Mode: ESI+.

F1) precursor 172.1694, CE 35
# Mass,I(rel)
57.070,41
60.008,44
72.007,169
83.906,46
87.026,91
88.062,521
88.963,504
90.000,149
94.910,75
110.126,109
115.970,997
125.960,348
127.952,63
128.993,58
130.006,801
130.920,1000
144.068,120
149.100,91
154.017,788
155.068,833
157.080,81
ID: Tentative composition C10H22NO+. Some main peaks are unassigned, so the spectrum may be mixed. The spectrum may be mixed. Observed at 4675 s.

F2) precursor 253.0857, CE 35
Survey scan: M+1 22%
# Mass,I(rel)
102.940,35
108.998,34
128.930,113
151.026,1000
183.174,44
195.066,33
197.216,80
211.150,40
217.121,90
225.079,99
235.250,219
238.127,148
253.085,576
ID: Tentative composition C16H13O3+. A better scan would help confirm this. Some main peaks are unassigned, so the spectrum may be mixed. Observed at 4677 s.

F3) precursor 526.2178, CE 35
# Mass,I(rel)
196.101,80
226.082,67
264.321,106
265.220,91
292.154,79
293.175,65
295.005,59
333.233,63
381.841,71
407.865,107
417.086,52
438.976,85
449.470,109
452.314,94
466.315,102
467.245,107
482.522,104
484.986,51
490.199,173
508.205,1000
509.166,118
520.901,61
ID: Candidate ion formulas, none certain: C18H42NO12P2+, score 0.26. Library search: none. The spectrum may be mixed. Observed at 4680 s.

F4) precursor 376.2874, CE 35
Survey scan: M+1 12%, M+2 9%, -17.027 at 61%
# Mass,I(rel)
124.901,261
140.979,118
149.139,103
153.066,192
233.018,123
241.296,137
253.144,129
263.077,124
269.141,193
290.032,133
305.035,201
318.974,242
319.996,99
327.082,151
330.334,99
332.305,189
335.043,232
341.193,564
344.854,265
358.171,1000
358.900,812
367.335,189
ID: No formula scored well. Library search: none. Observed at 4683 s.

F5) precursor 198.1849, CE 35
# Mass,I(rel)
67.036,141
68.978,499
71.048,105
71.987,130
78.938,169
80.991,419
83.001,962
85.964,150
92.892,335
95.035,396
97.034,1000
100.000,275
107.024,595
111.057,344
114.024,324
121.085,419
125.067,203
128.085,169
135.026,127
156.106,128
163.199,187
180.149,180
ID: Tentative composition C12H24NO+. Some main peaks are unassigned, so the spectrum may be mixed. Observed at 4684 s.

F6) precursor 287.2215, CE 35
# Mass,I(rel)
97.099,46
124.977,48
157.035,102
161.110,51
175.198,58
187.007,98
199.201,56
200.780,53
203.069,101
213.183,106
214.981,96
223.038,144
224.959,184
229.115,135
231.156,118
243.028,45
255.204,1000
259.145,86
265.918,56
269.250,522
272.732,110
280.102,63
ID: Tentative composition C16H31O4+. Some main peaks are unassigned, so the spectrum may be mixed. Observed at 4686 s.

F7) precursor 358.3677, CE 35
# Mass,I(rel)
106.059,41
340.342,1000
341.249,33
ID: Tentative composition C22H48NO2+. Some main peaks are unassigned, so the spectrum may be mixed. Observed at 4692 s.

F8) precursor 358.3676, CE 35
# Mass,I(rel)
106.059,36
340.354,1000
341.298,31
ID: Tentative composition C22H48NO2+. Observed at 4694 s.

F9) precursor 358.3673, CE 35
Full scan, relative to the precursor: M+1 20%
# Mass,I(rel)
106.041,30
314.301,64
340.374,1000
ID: Tentative composition C22H48NO2+. A better scan would help confirm this. Some main peaks are unassigned, so the spectrum may be mixed. Observed at 4696 s.

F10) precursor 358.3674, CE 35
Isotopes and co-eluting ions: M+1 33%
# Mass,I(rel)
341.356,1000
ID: Tentative composition C22H48NO2+. Some main peaks are unassigned, so the spectrum may be mixed. Observed at 4702 s.

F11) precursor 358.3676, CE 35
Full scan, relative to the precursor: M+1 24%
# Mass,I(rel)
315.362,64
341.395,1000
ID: Tentative composition C22H48NO2+. Some main peaks are unassigned, so the spectrum may be mixed. Observed at 4704 s.

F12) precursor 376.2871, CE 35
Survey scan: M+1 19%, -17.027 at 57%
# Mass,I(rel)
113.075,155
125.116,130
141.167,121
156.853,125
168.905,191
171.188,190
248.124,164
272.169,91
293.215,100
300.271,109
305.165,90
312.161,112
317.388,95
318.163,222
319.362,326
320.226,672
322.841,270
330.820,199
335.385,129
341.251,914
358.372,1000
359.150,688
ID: Precursor loses H2O + NH3 to 341.251, C4H8 to 320.226. No formula scored well. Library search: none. Observed at 4709 s.

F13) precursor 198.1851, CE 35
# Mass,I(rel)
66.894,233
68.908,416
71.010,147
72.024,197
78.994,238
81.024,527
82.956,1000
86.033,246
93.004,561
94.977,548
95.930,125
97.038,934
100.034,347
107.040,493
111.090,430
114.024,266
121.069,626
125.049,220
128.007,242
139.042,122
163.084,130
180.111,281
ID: Tentative composition C12H24NO+. Some main peaks are unassigned, so the spectrum may be mixed. Observed at 4710 s.

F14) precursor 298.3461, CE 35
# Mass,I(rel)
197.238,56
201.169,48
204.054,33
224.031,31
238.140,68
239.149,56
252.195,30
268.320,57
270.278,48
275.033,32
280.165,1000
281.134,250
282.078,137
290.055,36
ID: Tentative composition C20H44N+. A better scan would help confirm this. Some main peaks are unassigned, so the spectrum may be mixed. Observed at 4713 s.

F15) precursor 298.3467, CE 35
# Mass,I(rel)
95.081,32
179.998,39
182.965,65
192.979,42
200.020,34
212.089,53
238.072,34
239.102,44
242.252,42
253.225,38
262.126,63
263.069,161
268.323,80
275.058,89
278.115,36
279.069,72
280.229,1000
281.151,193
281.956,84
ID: Tentative composition C20H44N+. Some main peaks are unassigned, so the spectrum may be mixed. Observed at 4717 s.

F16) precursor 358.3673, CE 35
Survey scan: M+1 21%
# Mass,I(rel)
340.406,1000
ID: Tentative composition C22H48NO2+. Some main peaks are unassigned, so the spectrum may be mixed. Observed at 4718 s.

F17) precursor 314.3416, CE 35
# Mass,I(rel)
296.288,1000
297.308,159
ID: Tentative composition C20H44NO+. A better scan would help confirm this. Some main peaks are unassigned, so the spectrum may be mixed. Observed at 4719 s.

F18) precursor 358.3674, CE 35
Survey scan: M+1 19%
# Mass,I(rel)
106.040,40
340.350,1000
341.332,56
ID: Tentative composition C22H48NO2+. Some main peaks are unassigned, so the spectrum may be mixed. Observed at 4720 s.

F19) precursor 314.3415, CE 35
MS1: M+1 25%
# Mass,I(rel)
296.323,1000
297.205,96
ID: Tentative composition C20H44NO+. A better scan would help confirm this. Some main peaks are unassigned, so the spectrum may be mixed. Observed at 4721 s.

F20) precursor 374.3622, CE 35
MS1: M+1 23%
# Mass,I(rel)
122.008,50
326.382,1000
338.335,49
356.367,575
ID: Tentative composition C22H48NO3+. A better scan would help confirm this. Some main peaks are unassigned, so the spectrum may be mixed. Observed at 4735 s.

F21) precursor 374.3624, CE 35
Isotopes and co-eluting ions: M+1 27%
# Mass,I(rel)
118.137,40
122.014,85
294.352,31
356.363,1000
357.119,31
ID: Tentative composition C22H48NO3+. A better scan would help confirm this. Some main peaks are unassigned, so the spectrum may be mixed. Observed at 4736 s.

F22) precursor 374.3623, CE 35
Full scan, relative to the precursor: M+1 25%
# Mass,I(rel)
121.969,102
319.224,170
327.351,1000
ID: Tentative composition C22H48NO3+. Estimated probability 0.65. Observed at 4741 s.
Chance of each structure for C22H44O3 [M+NH4]+: 10-hydroxydocosanoic acid, CCCCCCCCCCCCC(O)CCCCCCCCC(=O)O (0.15); Methyl 21-hydroxyheneicosanoate, COC(=O)CCCCCCCCCCCCCCCCCCCCO (0.04); something else (0.81)

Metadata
Acquired on: LTQ-FT (Thermo Fisher Scientific)
Run details: blank injection
Project: LC-MS analysis of parsley
Repository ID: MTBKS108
